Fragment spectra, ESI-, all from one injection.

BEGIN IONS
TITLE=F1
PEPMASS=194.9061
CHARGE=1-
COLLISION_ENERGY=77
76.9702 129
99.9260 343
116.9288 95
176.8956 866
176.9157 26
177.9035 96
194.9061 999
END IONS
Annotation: Likely inorganic or metal-containing ion. Elutes at 16.6 min.

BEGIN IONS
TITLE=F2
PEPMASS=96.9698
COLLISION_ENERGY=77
66.9050 109
78.9593 999 CClO2- (H2O lost)
96.9699 370 CH2ClO3- (precursor)
END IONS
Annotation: Best ion formula, uncertain: CH2ClO3-. This scan alone may not settle the call. Elutes at 16.6 min.
Possible structures for CH3ClO3 [M-H]- (probability): chloromethanetriol, OC(O)(O)Cl, p=0.11; something else, p=0.89

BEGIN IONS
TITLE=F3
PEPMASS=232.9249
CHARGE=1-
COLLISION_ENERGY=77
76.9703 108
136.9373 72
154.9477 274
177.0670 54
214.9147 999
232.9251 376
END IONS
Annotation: Likely inorganic or metal-containing ion. Elutes at 16.6 min.

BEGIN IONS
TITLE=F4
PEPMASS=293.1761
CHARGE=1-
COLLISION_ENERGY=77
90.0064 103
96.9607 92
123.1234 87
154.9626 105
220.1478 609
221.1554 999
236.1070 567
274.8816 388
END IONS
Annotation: Ion formula C17H25O4-; adduct and structure open. This scan alone may not settle the call. Elutes at 16.6 min.

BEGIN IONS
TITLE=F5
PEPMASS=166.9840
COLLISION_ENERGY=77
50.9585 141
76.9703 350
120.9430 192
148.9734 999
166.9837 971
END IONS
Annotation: Likely inorganic or metal-containing ion. Elutes at 16.6 min.

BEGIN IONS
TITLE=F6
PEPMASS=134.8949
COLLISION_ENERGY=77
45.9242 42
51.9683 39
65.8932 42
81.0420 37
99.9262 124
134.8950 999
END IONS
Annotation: Likely inorganic or metal-containing ion. Elutes at 16.6 min.

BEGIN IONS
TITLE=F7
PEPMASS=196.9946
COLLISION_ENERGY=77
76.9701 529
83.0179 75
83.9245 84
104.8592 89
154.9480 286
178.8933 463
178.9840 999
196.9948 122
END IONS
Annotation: Likely inorganic or metal-containing ion. Elutes at 16.6 min.

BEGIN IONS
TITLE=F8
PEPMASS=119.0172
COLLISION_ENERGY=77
59.9677 98
60.9755 153 CHOS- (C3H6O lost)
74.0442 53
76.9702 589 CHO2S- (C3H6 lost)
101.0067 68 C4H5OS- (H2O lost)
119.0170 999 C4H7O2S- (precursor)
END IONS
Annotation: Best ion formula, uncertain: C4H7O2S-. Elutes at 16.6 min.

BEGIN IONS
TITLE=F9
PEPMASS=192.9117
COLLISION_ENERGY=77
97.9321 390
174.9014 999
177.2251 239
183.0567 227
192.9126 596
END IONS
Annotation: Likely inorganic or metal-containing ion. Elutes at 16.6 min.

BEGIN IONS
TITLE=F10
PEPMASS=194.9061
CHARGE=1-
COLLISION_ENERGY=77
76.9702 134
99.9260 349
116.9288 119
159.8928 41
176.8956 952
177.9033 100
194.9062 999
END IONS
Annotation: Likely inorganic or metal-containing ion. Elutes at 16.6 min.

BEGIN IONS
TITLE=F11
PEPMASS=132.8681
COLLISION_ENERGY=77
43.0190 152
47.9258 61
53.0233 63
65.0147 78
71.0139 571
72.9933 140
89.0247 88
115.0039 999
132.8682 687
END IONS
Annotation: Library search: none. No formula scored well. The spectrum may be mixed. Elutes at 16.7 min.

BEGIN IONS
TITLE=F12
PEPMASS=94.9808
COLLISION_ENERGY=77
75.0789 62
76.0436 60
76.9702 999 CHO2S- (H2O lost)
94.9808 423 CH3O3S- (precursor)
END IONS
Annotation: Ion CH3O3S-, likely [M-H]- of CH4O3S; structure open. Elutes at 16.7 min.
Possible structures for CH4O3S [M-H]- (probability): Methanesulfonic acid, CS(=O)(=O)O, p=0.25; C=S(=O)(O)O, p=0.05; hydroxymethanesulfinic acid, O=S(O)CO, p=0.04; something else, p=0.66

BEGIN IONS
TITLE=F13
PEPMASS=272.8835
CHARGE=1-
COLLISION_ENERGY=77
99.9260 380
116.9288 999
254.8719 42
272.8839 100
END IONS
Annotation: Likely inorganic or metal-containing ion. This scan alone may not settle the call. Elutes at 16.7 min.

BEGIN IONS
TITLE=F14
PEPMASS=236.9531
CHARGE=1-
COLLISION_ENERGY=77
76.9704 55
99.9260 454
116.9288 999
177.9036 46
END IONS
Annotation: Probably not a sample metabolite as such: iron adduct ion, FeC5H9O5S-. Elutes at 16.7 min.

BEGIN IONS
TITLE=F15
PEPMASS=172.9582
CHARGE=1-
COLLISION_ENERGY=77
76.9701 265 CHO2S- (CH4O3S lost)
136.9377 30
154.9477 999 C2H3O4S2- (H2O lost)
172.9586 54 C2H5O5S2- (precursor)
END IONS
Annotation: Best ion formula, uncertain: C2H5O5S2-. This ion alone may not settle the call. Elutes at 16.7 min.

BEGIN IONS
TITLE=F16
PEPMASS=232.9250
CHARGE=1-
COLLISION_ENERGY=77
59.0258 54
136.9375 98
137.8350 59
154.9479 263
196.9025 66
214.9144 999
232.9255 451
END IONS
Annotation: Likely inorganic or metal-containing ion. Elutes at 16.7 min.

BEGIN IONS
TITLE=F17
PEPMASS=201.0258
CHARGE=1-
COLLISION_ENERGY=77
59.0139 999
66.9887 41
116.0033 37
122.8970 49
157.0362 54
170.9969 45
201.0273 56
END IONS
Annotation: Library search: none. Ranked ion formulas (unconfirmed): C5H13O4S2- 0.31. Elutes at 16.7 min.

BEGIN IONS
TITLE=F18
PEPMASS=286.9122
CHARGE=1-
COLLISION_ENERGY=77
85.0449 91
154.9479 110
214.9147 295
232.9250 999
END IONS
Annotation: Likely inorganic or metal-containing ion. This scan alone may not settle the call. Elutes at 16.7 min.

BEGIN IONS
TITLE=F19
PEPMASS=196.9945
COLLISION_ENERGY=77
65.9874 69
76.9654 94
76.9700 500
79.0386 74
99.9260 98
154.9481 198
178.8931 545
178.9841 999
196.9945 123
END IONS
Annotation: Likely inorganic or metal-containing ion. Elutes at 16.7 min.

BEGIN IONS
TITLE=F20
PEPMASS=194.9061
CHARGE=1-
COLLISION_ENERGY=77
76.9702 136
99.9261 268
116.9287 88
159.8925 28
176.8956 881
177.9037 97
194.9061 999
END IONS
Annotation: Likely inorganic or metal-containing ion. Elutes at 16.7 min.

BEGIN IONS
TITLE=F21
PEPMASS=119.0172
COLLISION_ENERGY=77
59.9672 100
60.9754 181 CHOS- (C3H6O lost)
63.9223 58
76.9701 682 CHO2S- (C3H6 lost)
101.0069 73 C4H5OS- (H2O lost)
119.0171 999 C4H7O2S- (precursor)
END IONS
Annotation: Best ion formula, uncertain: C4H7O2S-. Likely class: Sulfonyls. Elutes at 16.7 min.

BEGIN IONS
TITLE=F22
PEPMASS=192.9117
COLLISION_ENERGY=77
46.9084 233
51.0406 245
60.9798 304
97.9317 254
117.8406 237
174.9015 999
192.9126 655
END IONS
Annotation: Likely inorganic or metal-containing ion. Elutes at 16.7 min.

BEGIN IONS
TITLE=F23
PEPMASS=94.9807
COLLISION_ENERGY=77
62.9202 55
76.9703 999 CHO2S- (H2O lost)
80.8827 58
94.9806 436 CH3O3S- (precursor)
END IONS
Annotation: Ion CH3O3S-, likely [M-H]- of CH4O3S; structure open. Elutes at 16.7 min.
Possible structures for CH4O3S [M-H]- (probability): Methanesulfonic acid, CS(=O)(=O)O, p=0.25; C=S(=O)(O)O, p=0.05; hydroxymethanesulfinic acid, O=S(O)CO, p=0.03; something else, p=0.67

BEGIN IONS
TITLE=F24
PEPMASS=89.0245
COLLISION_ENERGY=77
43.0190 276 C2H3O- (CH2O2 lost)
64.9660 80
77.9864 76
89.0247 999 C3H5O3- (precursor)
END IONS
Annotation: Best ion formula, uncertain: C3H5O3-. Elutes at 16.7 min.

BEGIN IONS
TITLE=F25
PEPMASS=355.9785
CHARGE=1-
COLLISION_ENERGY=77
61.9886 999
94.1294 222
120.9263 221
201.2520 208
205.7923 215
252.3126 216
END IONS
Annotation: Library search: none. No formula scored well. Elutes at 16.7 min.

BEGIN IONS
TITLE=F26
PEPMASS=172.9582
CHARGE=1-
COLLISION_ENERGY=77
76.9702 276 CHO2S- (CH4O3S lost)
136.9371 39
154.9476 999 C2H3O4S2- (H2O lost)
172.9585 54 C2H5O5S2- (precursor)
END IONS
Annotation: Best ion formula, uncertain: C2H5O5S2-. This ion alone may not settle the call. Elutes at 16.7 min.

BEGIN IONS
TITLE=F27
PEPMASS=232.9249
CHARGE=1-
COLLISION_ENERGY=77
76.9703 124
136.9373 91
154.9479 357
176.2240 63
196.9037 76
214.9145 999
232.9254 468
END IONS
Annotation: Likely inorganic or metal-containing ion. Elutes at 16.7 min.

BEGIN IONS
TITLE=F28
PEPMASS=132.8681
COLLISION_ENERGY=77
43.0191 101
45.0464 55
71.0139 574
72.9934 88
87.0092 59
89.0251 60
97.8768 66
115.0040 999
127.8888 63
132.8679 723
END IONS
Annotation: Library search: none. No formula scored well. The spectrum may be mixed. Elutes at 16.7 min.

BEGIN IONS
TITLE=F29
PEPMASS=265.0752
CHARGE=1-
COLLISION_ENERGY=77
59.0140 999 C2H3O2-
83.8908 272
96.9606 343 HO4S-
151.8988 309
157.8341 297
END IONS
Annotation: Best ion formula, uncertain: C10H17O6S-. Elutes at 16.7 min.

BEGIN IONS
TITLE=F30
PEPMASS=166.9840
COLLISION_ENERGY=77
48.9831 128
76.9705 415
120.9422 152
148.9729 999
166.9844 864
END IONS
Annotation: Likely inorganic or metal-containing ion. Elutes at 16.7 min.

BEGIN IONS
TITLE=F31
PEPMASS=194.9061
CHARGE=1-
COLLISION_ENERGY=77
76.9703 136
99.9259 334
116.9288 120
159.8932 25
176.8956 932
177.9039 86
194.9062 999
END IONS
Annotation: Likely inorganic or metal-containing ion. Elutes at 16.8 min.

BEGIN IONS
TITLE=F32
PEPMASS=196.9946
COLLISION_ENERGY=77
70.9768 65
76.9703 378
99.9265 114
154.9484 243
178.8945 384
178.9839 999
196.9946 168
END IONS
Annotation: Likely inorganic or metal-containing ion. Elutes at 16.8 min.

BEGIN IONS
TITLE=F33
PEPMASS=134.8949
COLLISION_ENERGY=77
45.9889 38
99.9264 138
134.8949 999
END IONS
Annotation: Likely inorganic or metal-containing ion. This scan alone may not settle the call. Elutes at 16.8 min.

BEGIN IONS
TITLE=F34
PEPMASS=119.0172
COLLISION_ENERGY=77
59.9674 87
60.9753 139 CHOS- (C3H6O lost)
76.9702 562 CHO2S- (C3H6 lost)
101.0062 56 C4H5OS- (H2O lost)
119.0171 999 C4H7O2S- (precursor)
END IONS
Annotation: Best ion formula, uncertain: C4H7O2S-. Likely class: Sulfonyls. Elutes at 16.8 min.

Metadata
MS platform: Thermo Orbitrap Exploris 240
Run type: blank
Sample: material: Bacterial cells
Project: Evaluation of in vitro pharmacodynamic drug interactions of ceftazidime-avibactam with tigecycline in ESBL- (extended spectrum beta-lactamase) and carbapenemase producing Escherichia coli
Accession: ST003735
